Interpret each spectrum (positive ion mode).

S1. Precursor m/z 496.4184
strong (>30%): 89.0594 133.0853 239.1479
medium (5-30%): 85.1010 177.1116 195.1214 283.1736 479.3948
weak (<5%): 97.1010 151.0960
Tentatively 3,6,9,12,15,18-Hexaoxadotriacontan-1-ol, CCCCCCCCCCCCCCOCCOCCOCCOCCOCCOCCO or a related isomer (C26H54O7, [M+NH4]+). RT = 11.1 min.
Chance of each structure for C26H54O7 [M+NH4]+: 0.57 3,6,9,12,15,18-Hexaoxadotriacontan-1-ol, CCCCCCCCCCCCCCOCCOCCOCCOCCOCCOCCO; 0.43 other
Assigned peaks: 85.1010: C6H13+; 97.1010: C7H13+; 151.0960: C6H15O4+; 195.1214: C8H19O5+; 239.1479: C10H23O6+; 283.1736: C12H27O7+

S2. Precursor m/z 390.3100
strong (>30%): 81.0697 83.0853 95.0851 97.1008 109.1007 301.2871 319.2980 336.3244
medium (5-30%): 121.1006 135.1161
By mass alone: 135.1161 C10H15+, 121.1006 C9H13+, 109.1007 C8H13+, 97.1008 C7H13+, 95.0851 C7H11+, 83.0853 C6H11+, 81.0697 C6H9+. RT = 11.1 min

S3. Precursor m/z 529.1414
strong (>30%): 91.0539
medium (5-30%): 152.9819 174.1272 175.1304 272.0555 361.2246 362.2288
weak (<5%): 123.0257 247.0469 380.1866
By mass alone: 174.1272 C12H16N+, 91.0539 C7H7+. RT = 11.1 min

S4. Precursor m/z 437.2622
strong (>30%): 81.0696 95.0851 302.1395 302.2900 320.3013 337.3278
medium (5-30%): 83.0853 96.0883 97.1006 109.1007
By mass alone: 109.1007 C8H13+, 97.1006 C7H13+, 95.0851 C7H11+, 83.0853 C6H11+, 81.0696 C6H9+. RT = 11.2 min

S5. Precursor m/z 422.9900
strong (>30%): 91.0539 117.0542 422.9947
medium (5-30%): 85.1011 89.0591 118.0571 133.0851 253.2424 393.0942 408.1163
By mass alone: 133.0851 C6H13O3+, 117.0542 C5H9O3+, 91.0539 C7H7+, 89.0591 C4H9O2+, 85.1011 C6H13+. RT = 11.2 min

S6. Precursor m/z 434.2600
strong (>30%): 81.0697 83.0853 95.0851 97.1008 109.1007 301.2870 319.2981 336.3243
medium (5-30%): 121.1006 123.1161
By mass alone: 123.1161 C9H15+, 121.1006 C9H13+, 109.1007 C8H13+, 97.1008 C7H13+, 95.0851 C7H11+, 83.0853 C6H11+, 81.0697 C6H9+. RT = 11.2 min

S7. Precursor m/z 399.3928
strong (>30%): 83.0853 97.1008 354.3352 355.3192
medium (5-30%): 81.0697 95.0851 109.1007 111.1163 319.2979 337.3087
Neutral losses: C2H7N to 354.3352. By mass alone: 111.1163 C8H15+, 109.1007 C8H13+, 97.1008 C7H13+, 95.0851 C7H11+, 83.0853 C6H11+, 81.0697 C6H9+. RT = 11.2 min

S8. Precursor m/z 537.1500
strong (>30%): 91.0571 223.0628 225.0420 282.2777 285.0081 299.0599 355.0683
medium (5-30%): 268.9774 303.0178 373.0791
Reads as siloxane background ion. RT = 11.2 min

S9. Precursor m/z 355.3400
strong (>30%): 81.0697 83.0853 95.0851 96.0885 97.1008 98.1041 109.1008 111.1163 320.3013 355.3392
By mass alone: 111.1163 C8H15+, 109.1008 C8H13+, 97.1008 C7H13+, 95.0851 C7H11+, 83.0853 C6H11+, 81.0697 C6H9+. RT = 11.2 min

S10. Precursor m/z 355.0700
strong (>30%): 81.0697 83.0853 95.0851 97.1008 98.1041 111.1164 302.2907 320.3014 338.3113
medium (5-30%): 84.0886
By mass alone: 111.1164 C8H15+, 97.1008 C7H13+, 95.0851 C7H11+, 83.0853 C6H11+, 81.0697 C6H9+. RT = 11.2 min

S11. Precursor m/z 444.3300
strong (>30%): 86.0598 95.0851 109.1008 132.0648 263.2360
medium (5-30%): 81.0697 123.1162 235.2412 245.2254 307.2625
Tentatively CCCCCCCCCCCCCCCC(=O)OCC(O)COC(=O)C(C)NC(C)=O or a related isomer (C24H45NO6, [M+H]+). RT = 11.2 min.
Chance of each structure for C24H45NO6 [M+H]+: 0.16 CCCCCCCCCCCCCCCC(=O)OCC(O)COC(=O)C(C)NC(C)=O; 0.84 other
Assigned peaks: 81.0697: C6H9+; 86.0598: C4H8NO+; 95.0851: C7H11+; 109.1008: C8H13+; 123.1162: C9H15+; 132.0648: C5H10NO3+; 235.2412: C17H31+; 263.2360: C18H31O+; 307.2625: C20H35O2+

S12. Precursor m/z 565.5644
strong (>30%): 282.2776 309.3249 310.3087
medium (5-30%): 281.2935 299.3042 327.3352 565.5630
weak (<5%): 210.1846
[M+H]+ of C36H72N2O2; probably N-[2-(hexadecanoylamino)ethyl]octadecanamide, CCCCCCCCCCCCCCCCCC(=O)NCCNC(=O)CCCCCCCCCCCCCCC or a near isomer. RT = 11.2 min.
Chance of each structure for C36H72N2O2 [M+H]+: 0.73 N-[2-(hexadecanoylamino)ethyl]octadecanamide, CCCCCCCCCCCCCCCCCC(=O)NCCNC(=O)CCCCCCCCCCCCCCC; 0.27 other
Assigned peaks: 281.2935: C18H37N2+; 282.2776: C18H36NO+; 299.3042: C18H39N2O+; 309.3249: C20H41N2+; 310.3087: C20H40NO+; 327.3352: C20H43N2O+; 565.5630: precursor

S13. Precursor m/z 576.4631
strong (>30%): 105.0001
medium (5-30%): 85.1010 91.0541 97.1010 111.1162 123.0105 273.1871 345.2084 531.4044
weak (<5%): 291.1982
Likely formula C32H62O5S ([M+NH4]+, ion C32H66NO5S+). Class: Carboxylic acids and derivatives. RT = 11.2 min.
Chance of each structure for C32H62O5S [M+NH4]+: 0.19 CCCCCCCCCCCCCCOC(=O)CCS(=O)CCC(=O)OCCCCCCCCCCCC (in silico); 0.81 other
Assigned peaks: 85.1010: C6H13+; 91.0541: C7H7+; 97.1010: C7H13+; 105.0001: C3H5O2S+; 111.1162: C8H15+; 123.0105: C3H7O3S+; 273.1871: C15H29O2S+; 291.1982: C15H31O3S+; 531.4044: C30H59O5S+ (C2H7N lost)

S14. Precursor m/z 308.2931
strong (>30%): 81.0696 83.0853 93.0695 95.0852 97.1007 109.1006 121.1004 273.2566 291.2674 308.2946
Likely formula C20H37NO ([M+H]+, ion C20H38NO+). RT = 11.3 min.
Assigned peaks: 81.0696: C6H9+; 83.0853: C6H11+; 93.0695: C7H9+; 95.0852: C7H11+; 97.1007: C7H13+; 109.1006: C8H13+; 121.1004: C9H13+; 273.2566: C20H33+ (H2O + NH3 lost); 291.2674: C20H35O+ (NH3 lost); 308.2946: precursor

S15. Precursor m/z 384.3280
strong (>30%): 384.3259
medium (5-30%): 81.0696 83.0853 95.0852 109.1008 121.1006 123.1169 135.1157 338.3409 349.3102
Likely formula C23H45NOS ([M+H]+, ion C23H46NOS+). This scan alone may not settle the call. RT = 11.3 min.
Assigned peaks: 81.0696: C6H9+; 83.0853: C6H11+; 95.0852: C7H11+; 109.1008: C8H13+; 121.1006: C9H13+; 123.1169: C9H15+; 135.1157: C10H15+; 338.3409: C22H44NO+ (CH2S lost); 384.3259: precursor

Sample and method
Source given for the study: environmental samples
Instrument: Q Exactive
Preparation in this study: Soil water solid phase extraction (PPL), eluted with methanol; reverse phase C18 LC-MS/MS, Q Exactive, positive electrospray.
Material: soil dissolved organic matter
Method: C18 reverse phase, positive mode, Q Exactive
Extract: solid phase extraction (PPL), methanol
Dataset: Soil DOM
